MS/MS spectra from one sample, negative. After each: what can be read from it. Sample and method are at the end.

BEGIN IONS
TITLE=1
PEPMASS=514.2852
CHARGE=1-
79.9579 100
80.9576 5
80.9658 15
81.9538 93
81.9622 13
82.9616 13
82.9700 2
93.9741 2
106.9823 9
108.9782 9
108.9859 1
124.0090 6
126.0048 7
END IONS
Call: Likely Taurocholic acid, CC(CCC(=O)NCCS(=O)(=O)O)C1CCC2C3C(O)CC4CC(O)CCC4(C)C3CC(O)C12C or a close isomer (C26H45NO7S, [M-H]-). Much of the strong signal is not assigned to this ion. tR 6.8 min. Energy setting: 53.

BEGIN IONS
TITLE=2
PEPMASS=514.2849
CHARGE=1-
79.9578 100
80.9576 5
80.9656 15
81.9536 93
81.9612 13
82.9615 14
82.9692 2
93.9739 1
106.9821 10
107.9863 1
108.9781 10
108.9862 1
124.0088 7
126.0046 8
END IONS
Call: Likely Taurocholic acid, CC(CCC(=O)NCCS(=O)(=O)O)C1CCC2C3C(O)CC4CC(O)CCC4(C)C3CC(O)C12C or a close isomer (C26H45NO7S, [M-H]-). tR 6.9 min. Energy setting: 53.

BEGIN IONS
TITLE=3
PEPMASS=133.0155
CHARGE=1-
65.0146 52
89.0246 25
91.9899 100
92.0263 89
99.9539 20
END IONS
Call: Tentative composition C5HN4O-. A better scan would help confirm this. Much of the strong signal is not assigned to this ion. tR 6.9 min. Energy setting: 53.

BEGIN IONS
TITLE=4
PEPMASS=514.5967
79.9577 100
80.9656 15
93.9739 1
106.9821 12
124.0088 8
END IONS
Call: Likely inorganic or metal-containing ion. (p = 0.80) The spectrum may be mixed. tR 6.9 min. Energy setting: 53.

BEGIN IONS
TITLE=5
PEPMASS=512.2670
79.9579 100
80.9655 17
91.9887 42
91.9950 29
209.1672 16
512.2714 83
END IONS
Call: Tentative composition C26H42NO7S-. A better scan would help confirm this. (p = 0.77). tR 7.0 min. Energy setting: 53.
Peak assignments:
  80.9655 HO3S-
  512.2714 C26H42NO7S- precursor

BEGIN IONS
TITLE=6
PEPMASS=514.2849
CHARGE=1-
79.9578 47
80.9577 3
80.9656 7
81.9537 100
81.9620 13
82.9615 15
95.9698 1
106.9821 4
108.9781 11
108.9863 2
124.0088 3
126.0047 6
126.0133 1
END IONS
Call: Tentative composition C26H44NO7S-. Much of the strong signal is not assigned to this ion. tR 7.0 min. Energy setting: 53.

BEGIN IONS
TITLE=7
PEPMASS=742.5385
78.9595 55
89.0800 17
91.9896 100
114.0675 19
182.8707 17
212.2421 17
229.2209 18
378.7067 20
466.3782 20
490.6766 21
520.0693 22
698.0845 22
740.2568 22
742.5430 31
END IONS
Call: Tentative composition C41H77NO8P-. A better scan would help confirm this. tR 7.0 min. Energy setting: 53.

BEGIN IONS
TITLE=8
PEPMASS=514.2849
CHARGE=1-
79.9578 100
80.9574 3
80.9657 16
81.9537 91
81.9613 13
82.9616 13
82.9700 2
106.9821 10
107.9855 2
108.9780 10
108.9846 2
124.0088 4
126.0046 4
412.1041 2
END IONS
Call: Likely Taurocholic acid, CC(CCC(=O)NCCS(=O)(=O)O)C1CCC2C3C(O)CC4CC(O)CCC4(C)C3CC(O)C12C or a close isomer (C26H45NO7S, [M-H]-). tR 7.2 min. Energy setting: 53.

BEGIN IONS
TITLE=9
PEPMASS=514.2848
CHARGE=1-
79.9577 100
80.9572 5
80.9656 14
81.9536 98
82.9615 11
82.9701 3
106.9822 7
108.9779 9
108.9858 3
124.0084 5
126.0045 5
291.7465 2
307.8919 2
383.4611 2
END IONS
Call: Likely Taurocholic acid, CC(CCC(=O)NCCS(=O)(=O)O)C1CCC2C3C(O)CC4CC(O)CCC4(C)C3CC(O)C12C or a close isomer (C26H45NO7S, [M-H]-). (p = 0.76). tR 7.2 min. Energy setting: 53.
Ranked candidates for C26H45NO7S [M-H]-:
  taurohyocholic acid, CC(CCC(=O)NCCS(=O)(=O)O)C1CCC2C3C(O)C(O)C4CC(O)CCC4(C)C3CCC12C (0.07)
  Taurocholic acid, CC(CCC(=O)NCCS(=O)(=O)O)C1CCC2C3C(O)CC4CC(O)CCC4(C)C3CC(O)C12C (0.06)
  CC(CCC(=O)NCCS(=O)(=O)O)C1CCC2C3(O)CCC4CC(O)CCC4(C)C3CC(O)C12C (0.04)
  not listed (0.83)
Peak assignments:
  80.9656 HO3S-
  108.9779 CHO6-
  124.0084 C2H6NO3S-
  126.0045 CH4NO6-

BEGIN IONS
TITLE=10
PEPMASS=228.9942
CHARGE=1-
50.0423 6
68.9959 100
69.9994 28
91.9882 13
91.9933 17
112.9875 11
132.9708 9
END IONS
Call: Composition C4H3F6O4-; not identified further. Class: Organooxygen compounds. A better scan would help confirm this. (p = 0.97). tR 7.2 min. Energy setting: 53.
Peak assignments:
  68.9959 CF3-

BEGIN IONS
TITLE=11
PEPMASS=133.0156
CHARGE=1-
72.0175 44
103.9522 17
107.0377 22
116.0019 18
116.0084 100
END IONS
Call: Tentative composition C5HN4O-. A better scan would help confirm this. Much of the strong signal is not assigned to this ion. tR 7.2 min. Energy setting: 53.

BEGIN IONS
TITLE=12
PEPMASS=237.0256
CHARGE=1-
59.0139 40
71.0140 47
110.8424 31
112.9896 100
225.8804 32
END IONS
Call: Tentative composition C7H9O9-. This ion alone may not settle the call. Much of the strong signal is not assigned to this ion. tR 7.3 min. Energy setting: 53.

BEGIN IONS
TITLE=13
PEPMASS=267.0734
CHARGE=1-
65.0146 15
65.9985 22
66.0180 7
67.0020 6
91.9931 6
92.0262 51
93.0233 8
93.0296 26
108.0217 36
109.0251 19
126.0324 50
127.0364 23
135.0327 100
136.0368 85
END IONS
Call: [M-H]- of C10H12N4O5, probably Inosine, O=c1nc[nH]c2c1ncn2C1OC(CO)C(O)C1O. Class: Purine nucleosides. (p = 0.72). tR 7.3 min. Energy setting: 53.
Ranked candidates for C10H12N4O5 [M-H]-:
  Inosine, O=c1nc[nH]c2c1ncn2C1OC(CO)C(O)C1O (0.72)
  2-(hydroxymethyl)-5-(7H-purin-6-yloxy)oxolane-3,4-diol, OCC1OC(Oc2ncnc3nc[nH]c23)C(O)C1O (0.04)
  not listed (0.24)
Peak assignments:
  65.0146 C3HN2-
  65.9985 C3NO-
  92.0262 C4H2N3-
  108.0217 C6H4O2-•
  126.0324 C6H6O3-•
  135.0327 C7H5NO2-•

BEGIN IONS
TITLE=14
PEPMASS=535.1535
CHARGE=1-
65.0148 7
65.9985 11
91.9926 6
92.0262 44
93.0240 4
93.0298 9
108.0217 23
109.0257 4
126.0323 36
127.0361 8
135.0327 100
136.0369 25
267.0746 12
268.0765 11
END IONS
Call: Tentative composition C20H23N8O10-. (p = 0.90). tR 7.4 min. Energy setting: 53.
Ranked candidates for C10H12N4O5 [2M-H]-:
  Inosine, O=c1nc[nH]c2c1ncn2C1OC(CO)C(O)C1O (0.30)
  not listed (0.70)
Peak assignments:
  65.0148 C3HN2-
  65.9985 C3NO-
  92.0262 C4H2N3-
  108.0217 C6H4O2-•
  126.0323 C6H6O3-•
  135.0327 C7H5NO2-•

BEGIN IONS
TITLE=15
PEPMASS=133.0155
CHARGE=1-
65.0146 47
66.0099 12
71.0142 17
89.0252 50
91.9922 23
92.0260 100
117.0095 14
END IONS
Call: Tentative composition C5HN4O-. Much of the strong signal is not assigned to this ion. tR 7.4 min. Energy setting: 53.

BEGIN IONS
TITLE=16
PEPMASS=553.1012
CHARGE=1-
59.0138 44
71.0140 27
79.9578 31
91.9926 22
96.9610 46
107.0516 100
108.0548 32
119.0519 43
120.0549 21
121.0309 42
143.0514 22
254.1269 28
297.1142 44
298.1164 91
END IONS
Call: Tentative composition C24H25O13S-. tR 7.5 min. Energy setting: 53.

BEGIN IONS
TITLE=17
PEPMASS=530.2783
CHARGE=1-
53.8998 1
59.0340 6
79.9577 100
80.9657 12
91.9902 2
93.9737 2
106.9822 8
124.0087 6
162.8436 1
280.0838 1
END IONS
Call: C26H44NO8S-; most likely C26H45NO8S as [M-H]-. No structure assigned. Class: Steroids and steroid derivatives. (p = 0.83). tR 7.6 min. Energy setting: 53.
Peak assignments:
  80.9657 HO3S-

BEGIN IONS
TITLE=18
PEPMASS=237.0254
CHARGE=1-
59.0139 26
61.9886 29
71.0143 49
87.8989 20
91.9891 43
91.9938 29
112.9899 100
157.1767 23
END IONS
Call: Tentative composition C7H9O9-. This ion alone may not settle the call. Much of the strong signal is not assigned to this ion. tR 7.6 min. Energy setting: 53.

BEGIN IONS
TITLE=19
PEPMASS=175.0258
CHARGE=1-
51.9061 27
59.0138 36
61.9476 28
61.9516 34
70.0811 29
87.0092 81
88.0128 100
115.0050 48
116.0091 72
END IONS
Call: Tentative composition C6H7O6-. Much of the strong signal is not assigned to this ion. tR 7.7 min. Energy setting: 53.

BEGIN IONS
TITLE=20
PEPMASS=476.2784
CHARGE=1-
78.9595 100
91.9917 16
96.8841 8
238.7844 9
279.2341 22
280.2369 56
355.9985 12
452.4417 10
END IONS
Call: Probably LPE 18:2, C23H44NO7P, as [M-H]-. A better scan would help confirm this. (p = 0.76). tR 7.7 min. Energy setting: 53.
Peak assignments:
  78.9595 O3P-
  279.2341 C18H31O2-

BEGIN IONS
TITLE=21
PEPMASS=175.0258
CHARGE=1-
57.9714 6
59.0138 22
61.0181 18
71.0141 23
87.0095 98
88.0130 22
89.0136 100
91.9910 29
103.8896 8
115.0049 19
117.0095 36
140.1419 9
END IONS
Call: Tentative composition C6H7O6-. tR 7.8 min. Energy setting: 53.

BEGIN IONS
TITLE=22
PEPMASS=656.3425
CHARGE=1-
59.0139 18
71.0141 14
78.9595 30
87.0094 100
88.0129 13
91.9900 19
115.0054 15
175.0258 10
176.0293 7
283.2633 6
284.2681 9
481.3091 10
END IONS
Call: By mass alone: 71.0141 C3H3O2-, 59.0139 C2H3O2-. Formula: undetermined. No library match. tR 7.8 min. Energy setting: 53.

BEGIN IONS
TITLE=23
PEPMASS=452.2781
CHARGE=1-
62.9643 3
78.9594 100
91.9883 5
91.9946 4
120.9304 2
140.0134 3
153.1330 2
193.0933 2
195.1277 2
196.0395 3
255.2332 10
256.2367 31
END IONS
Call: Probably PE O-16:0, C21H44NO7P, as [M-H]-. (p = 0.74). tR 7.9 min. Energy setting: 53.
Peak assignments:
  78.9594 O3P-
  255.2332 C16H31O2-

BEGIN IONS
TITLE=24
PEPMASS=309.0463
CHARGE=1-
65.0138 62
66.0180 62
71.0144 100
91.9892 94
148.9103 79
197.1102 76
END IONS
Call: Tentative composition C10H13O11-. A better scan would help confirm this. Much of the strong signal is not assigned to this ion. tR 7.9 min. Energy setting: 53.

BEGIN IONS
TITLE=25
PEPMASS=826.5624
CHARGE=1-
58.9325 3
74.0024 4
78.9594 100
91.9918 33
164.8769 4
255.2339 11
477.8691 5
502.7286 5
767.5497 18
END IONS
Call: Tentative composition C45H81NO10P-. A better scan would help confirm this. (p = 0.69). tR 8.1 min. Energy setting: 53.
Peak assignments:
  78.9594 O3P-
  255.2339 C16H31O2-
  767.5497 C43H78NO8P-•

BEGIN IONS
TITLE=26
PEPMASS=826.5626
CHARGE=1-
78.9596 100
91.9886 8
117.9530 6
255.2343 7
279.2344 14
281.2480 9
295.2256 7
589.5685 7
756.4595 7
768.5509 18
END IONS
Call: Tentative composition C45H81NO10P-. A better scan would help confirm this. (p = 0.69). tR 8.2 min. Energy setting: 53.
Peak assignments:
  78.9596 O3P-
  281.2480 C18H33O2-

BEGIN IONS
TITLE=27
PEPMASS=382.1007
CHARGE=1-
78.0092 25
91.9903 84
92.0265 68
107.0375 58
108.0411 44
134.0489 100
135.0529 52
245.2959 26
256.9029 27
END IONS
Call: Tentative composition C14H16N5O8-. (p = 0.71). tR 8.2 min. Energy setting: 53.
Peak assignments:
  78.0092 C3N3-
  92.0265 C6H4O-•
  107.0375 C6H5NO-•
  134.0489 C7H6N2O-•

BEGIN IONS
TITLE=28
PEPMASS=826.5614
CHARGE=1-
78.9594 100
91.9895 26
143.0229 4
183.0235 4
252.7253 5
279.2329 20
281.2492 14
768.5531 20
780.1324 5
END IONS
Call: Tentative composition C45H81NO10P-. A better scan would help confirm this. (p = 0.69). tR 8.2 min. Energy setting: 53.
Peak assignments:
  78.9594 O3P-
  279.2329 C18H31O2-
  281.2492 C18H33O2-

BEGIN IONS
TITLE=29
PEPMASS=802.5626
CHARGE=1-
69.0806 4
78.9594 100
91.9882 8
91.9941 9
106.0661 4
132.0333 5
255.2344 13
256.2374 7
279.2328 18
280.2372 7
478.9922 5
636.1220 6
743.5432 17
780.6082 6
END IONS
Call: C43H81NO10P-; most likely C42H80NO8P as [M+HCOO]-. No structure assigned. Class: Glycerophospholipids. A better scan would help confirm this. (p = 0.83). tR 8.3 min. Energy setting: 53.
Peak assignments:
  78.9594 O3P-
  106.0661 C7H8N-
  279.2328 C18H31O2-

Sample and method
Instrument: Thermo Q Exactive Orbitrap
Run type: pooled QC
Sample: chromatography: HILIC; Merck SeQuant ZIC-HILIC (150 x 2.1 mm, 5 µm); treatment group: Quality Control; sample source: Quality Control; material: Duodenum
Data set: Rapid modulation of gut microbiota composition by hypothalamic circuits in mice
